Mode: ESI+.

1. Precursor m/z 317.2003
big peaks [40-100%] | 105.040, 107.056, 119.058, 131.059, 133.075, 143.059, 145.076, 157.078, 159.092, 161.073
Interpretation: Fragments with one fitting formula: 145.076 C9H9N2+. It comes off at 189 s.

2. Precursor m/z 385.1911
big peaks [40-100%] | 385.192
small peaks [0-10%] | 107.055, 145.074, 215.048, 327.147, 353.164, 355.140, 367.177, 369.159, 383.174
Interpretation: Losses from the precursor: CH4O to 353.164. Formula candidates: C16H35O6P2+ (score 0.80, explains 58%). The first would be C16H34O6P2 as [M+H]+. If C16H35O6P2+: main product ions: 369.159 C15H31O6P2+, 353.164 C15H31O5P2+, 327.147 C13H29O5P2+. It comes off at 190 s.

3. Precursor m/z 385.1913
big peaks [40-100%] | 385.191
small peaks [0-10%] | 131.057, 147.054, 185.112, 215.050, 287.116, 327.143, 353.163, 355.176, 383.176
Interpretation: Unknown. It comes off at 192 s.

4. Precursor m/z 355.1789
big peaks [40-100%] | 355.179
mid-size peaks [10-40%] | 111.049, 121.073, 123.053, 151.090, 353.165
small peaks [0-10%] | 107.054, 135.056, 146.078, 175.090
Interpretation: No annotation. It comes off at 192 s.

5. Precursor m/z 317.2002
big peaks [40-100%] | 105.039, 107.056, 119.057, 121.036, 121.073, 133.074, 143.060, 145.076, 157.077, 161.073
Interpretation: Fragments with one fitting formula: 145.076 C9H9N2+, 143.060 C9H7N2+. It comes off at 194 s.

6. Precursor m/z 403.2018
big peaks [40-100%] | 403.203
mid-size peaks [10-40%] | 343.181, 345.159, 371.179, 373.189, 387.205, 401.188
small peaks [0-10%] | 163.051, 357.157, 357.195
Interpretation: Losses from the precursor: CH2O2 to 357.195. It comes off at 194 s.

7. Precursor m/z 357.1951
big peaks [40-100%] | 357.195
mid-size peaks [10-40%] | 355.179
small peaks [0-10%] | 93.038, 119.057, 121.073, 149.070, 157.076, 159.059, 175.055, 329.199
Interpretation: Losses from the precursor: CO to 329.199. Fragments with one fitting formula: 157.076 C10H9N2+. Formula candidates: C17H30N2O4P+ (score 0.12, explains 36%). It comes off at 195 s.

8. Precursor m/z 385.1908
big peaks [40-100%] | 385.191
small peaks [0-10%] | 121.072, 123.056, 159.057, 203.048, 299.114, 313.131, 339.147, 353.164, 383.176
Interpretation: Losses from the precursor: CH4O to 353.164. Fragments with one fitting formula: 123.056 C6H7N2O+. It comes off at 195 s.

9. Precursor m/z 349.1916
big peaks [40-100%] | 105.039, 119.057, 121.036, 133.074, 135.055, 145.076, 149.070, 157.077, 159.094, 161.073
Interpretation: Fragments with one fitting formula: 145.076 C9H9N2+, 135.055 C7H7N2O+. It comes off at 196 s.

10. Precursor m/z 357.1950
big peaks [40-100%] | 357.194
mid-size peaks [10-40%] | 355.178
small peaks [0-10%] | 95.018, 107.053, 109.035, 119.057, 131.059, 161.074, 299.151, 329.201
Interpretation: Formula candidates: C17H30N2O4P+ (score 0.20, explains 27%). It comes off at 197 s.

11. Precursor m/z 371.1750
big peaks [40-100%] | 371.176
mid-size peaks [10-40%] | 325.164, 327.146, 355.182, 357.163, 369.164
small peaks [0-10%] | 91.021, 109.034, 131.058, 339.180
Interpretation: Unassigned. It comes off at 197 s.

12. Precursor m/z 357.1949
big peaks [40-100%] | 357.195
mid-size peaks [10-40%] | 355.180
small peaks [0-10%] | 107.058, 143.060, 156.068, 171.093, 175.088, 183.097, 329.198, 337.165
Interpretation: Fragments with one fitting formula: 143.060 C9H7N2+. It comes off at 198 s.

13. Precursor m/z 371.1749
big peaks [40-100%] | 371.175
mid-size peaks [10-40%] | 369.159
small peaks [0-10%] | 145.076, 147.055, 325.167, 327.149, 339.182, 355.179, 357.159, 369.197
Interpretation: Fragments with one fitting formula: 145.076 C9H9N2+. It comes off at 198 s.

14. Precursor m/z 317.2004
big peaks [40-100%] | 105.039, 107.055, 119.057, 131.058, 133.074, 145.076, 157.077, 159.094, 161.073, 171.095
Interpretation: Fragments with one fitting formula: 145.076 C9H9N2+. It comes off at 199 s.

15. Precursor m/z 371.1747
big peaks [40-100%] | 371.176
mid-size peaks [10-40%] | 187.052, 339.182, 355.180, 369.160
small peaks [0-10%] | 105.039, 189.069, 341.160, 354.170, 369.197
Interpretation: No confident match or formula. It comes off at 200 s.

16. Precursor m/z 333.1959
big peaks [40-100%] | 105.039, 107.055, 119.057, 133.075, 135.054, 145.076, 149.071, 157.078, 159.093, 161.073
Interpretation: Fragments with one fitting formula: 145.076 C9H9N2+. It comes off at 201 s.

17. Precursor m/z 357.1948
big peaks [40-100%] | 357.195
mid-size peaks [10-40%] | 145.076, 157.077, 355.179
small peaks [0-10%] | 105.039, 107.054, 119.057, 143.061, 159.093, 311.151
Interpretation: Fragments with one fitting formula: 145.076 C9H9N2+. Formula candidates: C17H30N2O4P+ (score 0.40, explains 41%). It comes off at 202 s.

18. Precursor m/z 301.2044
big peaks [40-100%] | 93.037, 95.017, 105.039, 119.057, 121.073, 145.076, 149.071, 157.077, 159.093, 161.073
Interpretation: Fragments with one fitting formula: 145.076 C9H9N2+. It comes off at 202 s.

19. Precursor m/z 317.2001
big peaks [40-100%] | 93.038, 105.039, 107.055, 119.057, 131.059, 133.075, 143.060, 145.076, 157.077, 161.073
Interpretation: Fragments with one fitting formula: 145.076 C9H9N2+, 143.060 C9H7N2+. It comes off at 203 s.

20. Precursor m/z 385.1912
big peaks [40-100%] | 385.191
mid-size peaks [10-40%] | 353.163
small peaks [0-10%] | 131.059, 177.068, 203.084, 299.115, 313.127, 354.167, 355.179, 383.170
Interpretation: Losses from the precursor: CH4O to 353.163. Formula candidates: C16H35O6P2+ (score 0.24, explains 44%). It comes off at 205 s.

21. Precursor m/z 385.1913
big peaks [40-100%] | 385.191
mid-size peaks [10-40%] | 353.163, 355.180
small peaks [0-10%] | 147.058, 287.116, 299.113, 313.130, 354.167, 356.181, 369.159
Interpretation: Losses from the precursor: CH2O to 355.180. It comes off at 206 s.

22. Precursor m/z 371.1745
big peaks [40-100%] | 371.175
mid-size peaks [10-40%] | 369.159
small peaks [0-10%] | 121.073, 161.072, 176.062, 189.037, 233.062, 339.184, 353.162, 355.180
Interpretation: Losses from the precursor: H2O to 353.162. It comes off at 207 s.

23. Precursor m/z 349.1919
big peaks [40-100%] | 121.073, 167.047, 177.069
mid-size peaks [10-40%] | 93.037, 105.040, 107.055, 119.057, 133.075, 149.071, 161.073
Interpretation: Not annotated. It comes off at 207 s.

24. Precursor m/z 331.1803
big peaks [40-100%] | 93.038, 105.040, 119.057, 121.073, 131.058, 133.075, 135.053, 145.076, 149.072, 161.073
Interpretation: Fragments with one fitting formula: 145.076 C9H9N2+. It comes off at 207 s.

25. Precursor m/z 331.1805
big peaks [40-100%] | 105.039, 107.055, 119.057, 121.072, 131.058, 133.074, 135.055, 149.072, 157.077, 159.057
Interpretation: No annotation. It comes off at 209 s.

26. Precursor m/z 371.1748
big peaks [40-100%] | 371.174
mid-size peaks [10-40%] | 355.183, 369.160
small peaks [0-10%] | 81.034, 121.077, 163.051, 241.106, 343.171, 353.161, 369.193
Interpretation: Fragments with one fitting formula: 81.034 C5H5O+. It comes off at 210 s.

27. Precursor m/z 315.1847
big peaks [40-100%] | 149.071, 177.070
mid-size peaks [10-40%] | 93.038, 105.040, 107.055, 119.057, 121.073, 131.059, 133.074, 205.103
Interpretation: No confident match or formula. It comes off at 210 s.

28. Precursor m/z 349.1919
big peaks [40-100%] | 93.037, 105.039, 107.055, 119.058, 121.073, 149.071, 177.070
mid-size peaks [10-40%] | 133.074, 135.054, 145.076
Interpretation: Fragments with one fitting formula: 145.076 C9H9N2+. It comes off at 210 s.

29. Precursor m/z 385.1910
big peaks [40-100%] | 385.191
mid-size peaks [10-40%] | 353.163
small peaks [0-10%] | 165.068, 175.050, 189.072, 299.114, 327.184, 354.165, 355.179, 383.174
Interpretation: Losses from the precursor: CH2O to 355.179, CH4O to 353.163. It comes off at 211 s.

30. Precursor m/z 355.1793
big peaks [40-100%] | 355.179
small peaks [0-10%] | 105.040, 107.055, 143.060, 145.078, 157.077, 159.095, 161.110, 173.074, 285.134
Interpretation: Fragments with one fitting formula: 143.060 C9H7N2+. It comes off at 211 s.

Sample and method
Mass spectrometer: maXis
Study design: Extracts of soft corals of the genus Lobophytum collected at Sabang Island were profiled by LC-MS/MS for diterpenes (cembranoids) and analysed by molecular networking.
Run details: run type: standard
Project: Soft Coral Lobophytum in Sabang Island 2020
